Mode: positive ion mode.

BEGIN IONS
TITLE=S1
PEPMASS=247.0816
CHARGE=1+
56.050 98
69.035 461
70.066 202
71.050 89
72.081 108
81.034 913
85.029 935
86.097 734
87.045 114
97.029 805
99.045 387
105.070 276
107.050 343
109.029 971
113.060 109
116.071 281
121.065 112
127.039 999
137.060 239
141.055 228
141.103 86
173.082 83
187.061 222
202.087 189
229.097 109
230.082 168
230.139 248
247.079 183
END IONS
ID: Precursor loses C2H4O2 to 187.061, C6H10O5 to 85.029. Small ions: 127.039 C6H7O3+, 109.029 C6H5O2+, 97.029 C5H5O2+, 85.029 C4H5O2+, 81.034 C5H5O+. tR 3.9 min.

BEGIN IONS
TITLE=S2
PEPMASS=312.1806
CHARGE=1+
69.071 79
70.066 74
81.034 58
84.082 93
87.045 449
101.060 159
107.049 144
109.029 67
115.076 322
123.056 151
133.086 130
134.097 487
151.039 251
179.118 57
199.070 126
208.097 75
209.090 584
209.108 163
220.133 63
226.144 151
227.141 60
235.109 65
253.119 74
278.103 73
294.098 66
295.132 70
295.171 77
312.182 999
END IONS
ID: Small ions: 134.097 C9H12N+, 123.056 C6H7N2O+, 115.076 C6H11O2+, 101.060 C5H9O2+, 87.045 C4H7O2+. tR 4.0 min.

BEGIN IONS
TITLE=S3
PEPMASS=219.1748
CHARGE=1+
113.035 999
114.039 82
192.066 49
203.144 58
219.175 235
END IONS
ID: The ion is C15H23O+. A better scan would help confirm this. Much of the strong signal is not assigned to this ion. tR 4.1 min.

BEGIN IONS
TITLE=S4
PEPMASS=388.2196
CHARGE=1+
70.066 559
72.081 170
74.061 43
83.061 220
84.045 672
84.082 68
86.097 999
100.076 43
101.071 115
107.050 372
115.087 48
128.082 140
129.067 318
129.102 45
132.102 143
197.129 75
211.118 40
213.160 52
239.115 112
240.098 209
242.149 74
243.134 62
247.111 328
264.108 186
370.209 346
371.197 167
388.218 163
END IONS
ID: Precursor loses H2O to 370.209. Peaks explained: 107.050 C7H7O+, 86.097 C5H12N+, 84.045 C4H6NO+, 70.066 C4H8N+. Ion formula probably C16H30N5O6+. Confidence 0.56. tR 4.2 min.

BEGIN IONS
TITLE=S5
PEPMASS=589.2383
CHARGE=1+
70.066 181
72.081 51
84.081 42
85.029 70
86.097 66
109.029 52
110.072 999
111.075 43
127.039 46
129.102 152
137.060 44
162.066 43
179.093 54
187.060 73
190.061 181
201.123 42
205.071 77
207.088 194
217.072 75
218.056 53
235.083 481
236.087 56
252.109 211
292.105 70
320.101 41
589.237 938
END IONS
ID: Small ions: 110.072 C5H8N3+, 109.029 C6H5O2+, 86.097 C5H12N+, 85.029 C4H5O2+, 70.066 C4H8N+. tR 4.3 min.

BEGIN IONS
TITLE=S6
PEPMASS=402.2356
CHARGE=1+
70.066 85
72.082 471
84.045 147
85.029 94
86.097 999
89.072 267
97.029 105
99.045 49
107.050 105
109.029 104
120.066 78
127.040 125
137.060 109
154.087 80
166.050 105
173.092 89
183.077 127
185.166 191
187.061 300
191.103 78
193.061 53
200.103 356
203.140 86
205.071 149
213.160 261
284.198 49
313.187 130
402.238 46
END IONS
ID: Fragment formulas: 86.097 C5H12N+, 72.082 C4H10N+. Ion formula probably C17H32N5O6+. Confidence 0.60. tR 4.3 min.

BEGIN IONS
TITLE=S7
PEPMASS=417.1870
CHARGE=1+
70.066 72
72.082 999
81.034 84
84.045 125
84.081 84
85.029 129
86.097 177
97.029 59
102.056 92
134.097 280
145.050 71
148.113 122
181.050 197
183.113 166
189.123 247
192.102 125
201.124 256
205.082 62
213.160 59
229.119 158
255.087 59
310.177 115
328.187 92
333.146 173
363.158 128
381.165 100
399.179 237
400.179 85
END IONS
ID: Precursor loses H2O to 399.179. Ranked ion formulas (unconfirmed): C18H29N2O9+ (70% of fragment height). The first would be C18H28N2O9 as [M+H]+. If C18H29N2O9+: assigned ions: 134.097 C9H12N+, 72.082 C4H10N+. tR 4.5 min.

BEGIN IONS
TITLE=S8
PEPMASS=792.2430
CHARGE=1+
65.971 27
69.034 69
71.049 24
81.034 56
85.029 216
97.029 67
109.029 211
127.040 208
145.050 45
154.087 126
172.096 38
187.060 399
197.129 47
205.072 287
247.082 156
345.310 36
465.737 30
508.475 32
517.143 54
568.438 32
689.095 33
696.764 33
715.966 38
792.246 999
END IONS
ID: Small ions: 154.087 C8H12NO2+, 127.040 C6H7O3+, 109.029 C6H5O2+, 85.029 C4H5O2+, 69.034 C4H5O+. tR 4.6 min.

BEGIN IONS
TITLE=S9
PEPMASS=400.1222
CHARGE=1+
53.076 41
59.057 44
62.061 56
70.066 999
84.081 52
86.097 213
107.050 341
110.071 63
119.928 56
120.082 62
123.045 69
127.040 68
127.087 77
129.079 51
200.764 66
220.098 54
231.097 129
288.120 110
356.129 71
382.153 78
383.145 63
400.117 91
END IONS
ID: Ion formula probably C15H23NNaO10+. This ion alone may not settle the call. Confidence 0.82. tR 4.6 min.

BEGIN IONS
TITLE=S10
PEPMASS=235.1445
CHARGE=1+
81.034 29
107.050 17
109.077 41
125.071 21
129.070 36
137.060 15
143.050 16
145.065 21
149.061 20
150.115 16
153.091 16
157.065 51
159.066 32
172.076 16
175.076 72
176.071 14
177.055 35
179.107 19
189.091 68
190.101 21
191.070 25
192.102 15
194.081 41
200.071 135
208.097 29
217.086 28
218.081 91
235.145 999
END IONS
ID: Precursor loses C3H9N to 176.071. Small ions: 129.070 C10H9+, 125.071 C6H9N2O+, 109.077 C6H9N2+, 107.050 C7H7O+, 81.034 C5H5O+. tR 4.6 min.

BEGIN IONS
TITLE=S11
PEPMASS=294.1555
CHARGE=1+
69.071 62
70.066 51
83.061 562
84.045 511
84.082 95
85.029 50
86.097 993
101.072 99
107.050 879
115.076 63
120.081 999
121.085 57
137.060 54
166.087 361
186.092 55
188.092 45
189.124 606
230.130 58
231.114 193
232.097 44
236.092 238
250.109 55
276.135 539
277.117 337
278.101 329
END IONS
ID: Fragments: 166.087 C9H12NO2+, 120.081 C8H10N+, 107.050 C7H7O+, 86.097 C5H12N+, 84.082 C5H10N+, 84.045 C4H6NO+. Ion formula probably C12H24NO7+. Confidence 0.58. tR 4.9 min.

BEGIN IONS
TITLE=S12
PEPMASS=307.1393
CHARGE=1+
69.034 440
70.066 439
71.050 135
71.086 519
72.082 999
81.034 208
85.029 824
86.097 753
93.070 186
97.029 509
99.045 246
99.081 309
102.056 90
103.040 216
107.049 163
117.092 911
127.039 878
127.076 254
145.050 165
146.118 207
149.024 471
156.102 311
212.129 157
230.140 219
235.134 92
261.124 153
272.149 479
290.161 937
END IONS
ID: Precursor loses C6H12O6 to 127.076. Small ions: 127.039 C6H7O3+, 117.092 C6H13O2+, 86.097 C5H12N+, 85.029 C4H5O2+, 71.086 C5H11+. tR 4.9 min.

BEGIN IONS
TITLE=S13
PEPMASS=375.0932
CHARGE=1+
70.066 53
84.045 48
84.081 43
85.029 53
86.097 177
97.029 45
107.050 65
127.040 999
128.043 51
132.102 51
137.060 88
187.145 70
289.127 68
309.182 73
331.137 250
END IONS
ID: Small ions: 127.040 C6H7O3+, 107.050 C7H7O+, 86.097 C5H12N+, 85.029 C4H5O2+, 70.066 C4H8N+. tR 5.0 min.

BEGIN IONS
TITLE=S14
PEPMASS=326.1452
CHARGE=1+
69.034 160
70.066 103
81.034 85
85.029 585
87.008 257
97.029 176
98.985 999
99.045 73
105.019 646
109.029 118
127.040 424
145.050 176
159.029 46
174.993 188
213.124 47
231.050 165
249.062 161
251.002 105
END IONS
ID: Fragments: 127.040 C6H7O3+, 105.019 C3H5O4+, 87.008 C3H3O3+, 85.029 C4H5O2+. Ion C12H24NO9+, likely [M+NH4]+ of C12H20O9; structure open. Class: Organooxygen compounds. Confidence 0.99. tR 5.0 min.
Possible structures for C12H20O9 [M+NH4]+ (probability): CC(C)OC1OC(COC(=O)CC(=O)O)C(O)C(O)C1O (in silico) (0.15); CCCOC1OC(COC(=O)CC(=O)O)C(O)C(O)C1O (in silico) (0.06); other (0.79)

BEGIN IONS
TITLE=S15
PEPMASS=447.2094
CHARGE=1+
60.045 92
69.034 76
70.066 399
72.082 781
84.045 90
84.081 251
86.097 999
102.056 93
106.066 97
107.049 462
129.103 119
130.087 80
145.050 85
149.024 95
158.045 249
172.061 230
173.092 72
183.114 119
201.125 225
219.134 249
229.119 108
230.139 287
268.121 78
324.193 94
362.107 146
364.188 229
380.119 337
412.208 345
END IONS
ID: Ion C18H31N4O9+, likely [M+H]+ of C18H30N4O9; structure open. A better scan would help confirm this. Confidence 0.93. tR 5.0 min.
Possible structures for C18H30N4O9 [M+H]+ (probability): CC(=O)NC(C)C(=O)NC(CO)C(=O)NC(C(=O)NC(CCC(=O)O)C(=O)O)C(C)C (in silico) (0.13); other (0.87)

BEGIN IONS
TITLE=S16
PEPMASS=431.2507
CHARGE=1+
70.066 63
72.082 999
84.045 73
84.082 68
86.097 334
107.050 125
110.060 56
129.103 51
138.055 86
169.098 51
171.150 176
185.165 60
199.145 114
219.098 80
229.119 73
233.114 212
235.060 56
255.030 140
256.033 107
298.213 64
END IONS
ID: Fragment formulas: 233.114 C9H17N2O5+, 86.097 C5H12N+, 72.082 C4H10N+. Ion C19H35N4O7+, likely [M+H]+ of C19H34N4O7; structure open. Confidence 0.76. tR 5.2 min.

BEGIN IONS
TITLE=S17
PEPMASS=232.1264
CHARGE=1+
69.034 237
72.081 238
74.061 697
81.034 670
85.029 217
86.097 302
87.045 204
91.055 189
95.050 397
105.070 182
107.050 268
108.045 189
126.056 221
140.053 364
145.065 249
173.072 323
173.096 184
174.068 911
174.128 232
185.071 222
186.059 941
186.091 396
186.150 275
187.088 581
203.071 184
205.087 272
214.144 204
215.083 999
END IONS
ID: Small ions: 74.061 C3H8NO+, 72.081 C4H10N+. tR 5.3 min.

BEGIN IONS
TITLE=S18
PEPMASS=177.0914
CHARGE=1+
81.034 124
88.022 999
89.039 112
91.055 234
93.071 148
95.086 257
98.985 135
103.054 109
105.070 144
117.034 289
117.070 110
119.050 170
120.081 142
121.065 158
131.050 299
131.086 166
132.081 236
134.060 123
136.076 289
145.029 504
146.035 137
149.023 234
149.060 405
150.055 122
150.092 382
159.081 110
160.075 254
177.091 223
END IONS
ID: Precursor loses H2O to 159.081, C2H4 to 149.060, CH2O2 to 131.086, C2H6O to 131.050. Small ions: 136.076 C8H10NO+, 132.081 C9H10N+, 131.086 C10H11+, 95.086 C7H11+, 91.055 C7H7+. tR 5.3 min.

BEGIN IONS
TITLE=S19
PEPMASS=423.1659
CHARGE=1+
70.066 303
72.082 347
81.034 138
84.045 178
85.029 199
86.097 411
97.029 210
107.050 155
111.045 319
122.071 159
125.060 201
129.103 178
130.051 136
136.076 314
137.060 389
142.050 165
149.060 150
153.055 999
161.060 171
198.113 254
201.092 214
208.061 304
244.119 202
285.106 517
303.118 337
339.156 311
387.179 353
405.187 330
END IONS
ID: Small ions: 153.055 C8H9O3+, 136.076 C8H10NO+, 111.045 C6H7O2+, 86.097 C5H12N+, 72.082 C4H10N+. tR 5.3 min.

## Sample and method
Source: Cyrtopodium glutiniferum
Instrument: Q Exactive Plus
Preparation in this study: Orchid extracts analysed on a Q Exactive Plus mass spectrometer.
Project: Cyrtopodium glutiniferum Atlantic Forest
